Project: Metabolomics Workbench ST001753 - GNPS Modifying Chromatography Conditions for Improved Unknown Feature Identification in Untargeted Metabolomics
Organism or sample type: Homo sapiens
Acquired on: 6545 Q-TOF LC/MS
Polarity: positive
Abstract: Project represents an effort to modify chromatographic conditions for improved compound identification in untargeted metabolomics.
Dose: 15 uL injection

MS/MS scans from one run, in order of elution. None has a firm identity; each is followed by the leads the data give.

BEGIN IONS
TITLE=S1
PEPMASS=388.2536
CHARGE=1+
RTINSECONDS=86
45.034 56 C2H5O+
74.069 3
87.044 3
89.060 100 C4H9O2+ from *CCOCCO
129.054 3
133.086 46 C6H13O3+ from *CCOCCOCCO
177.086 4
177.111 15 C8H17O4+ from *CCOCCOCCOCCO
327.206 3
371.227 14 C16H35O9+ (loss of NH3)
END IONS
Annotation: [M+NH4]+ of C16H34O9, probably Octaethylene glycol, OCCOCCOCCOCCOCCOCCOCCOCCO. Likely class: Organooxygen compounds.
Chance of each structure for C16H34O9 [M+NH4]+: Octaethylene glycol, OCCOCCOCCOCCOCCOCCOCCOCCO (0.87); other (0.13)

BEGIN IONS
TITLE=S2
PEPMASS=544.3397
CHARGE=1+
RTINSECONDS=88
43.018 3
78.054 2
86.096 13 C5H12N+
104.107 68 C5H14NO+
105.108 2
109.100 2
119.082 3
124.999 4 C2H6O4P+
146.983 4
165.089 10
184.073 100 C5H15NO4P+
184.138 3
185.073 2
189.164 2
213.145 3
227.239 2
263.233 3
265.215 2
526.328 11 C28H49NO6P+ (loss of H2O)
544.338 89 precursor
END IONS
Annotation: A weak lead: LPC 20:4, C28H50NO7P, [M+H]+.

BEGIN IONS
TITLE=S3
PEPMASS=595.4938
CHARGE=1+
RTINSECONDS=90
67.053 13 C5H7+
81.069 13 C6H9+
95.085 14 C7H11+
97.102 19 C7H13+
123.116 23 C9H15+
125.094 11
135.114 11
137.132 25 C10H17+
155.106 21 C9H15O2+
161.131 19
167.106 13 C10H15O2+
169.124 15
185.117 38 C10H17O3+
263.236 14 C18H31O+
279.229 36
279.261 12
375.358 20
391.356 61 C26H47O2+
403.357 22 C27H47O2+ (loss of C9H20O4)
405.374 21 C27H49O2+ (loss of C9H18O4)
406.373 17
417.337 11
435.347 26 C27H47O4+ (loss of C9H20O2)
541.460 14 C36H61O3+ (loss of 3 H2O)
559.471 100 C36H63O4+ (loss of 2 H2O)
560.473 40
577.482 71 C36H65O5+ (loss of H2O)
578.486 20
END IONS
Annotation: Ion formula probably C36H67O6+.
